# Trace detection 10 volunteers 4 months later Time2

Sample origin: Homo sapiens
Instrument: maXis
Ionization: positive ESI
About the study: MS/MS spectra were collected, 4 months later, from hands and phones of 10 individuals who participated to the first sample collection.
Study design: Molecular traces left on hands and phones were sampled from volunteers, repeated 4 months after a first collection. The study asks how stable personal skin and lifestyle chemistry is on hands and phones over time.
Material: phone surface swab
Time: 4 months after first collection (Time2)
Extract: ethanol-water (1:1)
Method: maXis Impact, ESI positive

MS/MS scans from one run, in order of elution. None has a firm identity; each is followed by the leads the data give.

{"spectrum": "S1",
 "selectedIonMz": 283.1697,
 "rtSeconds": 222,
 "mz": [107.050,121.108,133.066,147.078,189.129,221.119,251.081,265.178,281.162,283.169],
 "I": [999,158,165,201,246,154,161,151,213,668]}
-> Best ion formula, uncertain: C19H23O2+.

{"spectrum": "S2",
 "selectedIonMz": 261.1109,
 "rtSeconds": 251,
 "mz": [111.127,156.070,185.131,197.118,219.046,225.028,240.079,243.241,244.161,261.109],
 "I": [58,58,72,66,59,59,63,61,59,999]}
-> Best ion formula, uncertain: C13H18NaO4+. This ion alone may not settle the call.

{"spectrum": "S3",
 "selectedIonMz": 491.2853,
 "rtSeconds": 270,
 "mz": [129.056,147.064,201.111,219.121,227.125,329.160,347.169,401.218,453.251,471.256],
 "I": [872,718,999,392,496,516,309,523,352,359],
 "label": ["C6H9O3+","C6H11O4+","C10H17O4+","C10H19O5+","C12H19O4+","C16H25O7+","C16H27O8+","C20H33O8+","",""]}
-> [M+H]+ of C24H42O10; best candidate, uncertain: O=C(CCCCC(=O)OCCCCOC(=O)CCCCC(=O)OCCCCO)OCCCCO. A better scan would help confirm this.
Possible structures for C24H42O10 [M+H]+ (probability): O=C(CCCCC(=O)OCCCCOC(=O)CCCCC(=O)OCCCCO)OCCCCO 67%; other 33%

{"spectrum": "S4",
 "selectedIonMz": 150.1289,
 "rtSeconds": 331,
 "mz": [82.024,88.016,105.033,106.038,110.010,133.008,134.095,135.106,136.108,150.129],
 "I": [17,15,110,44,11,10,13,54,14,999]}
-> Best ion formula, uncertain: C10H16N+.
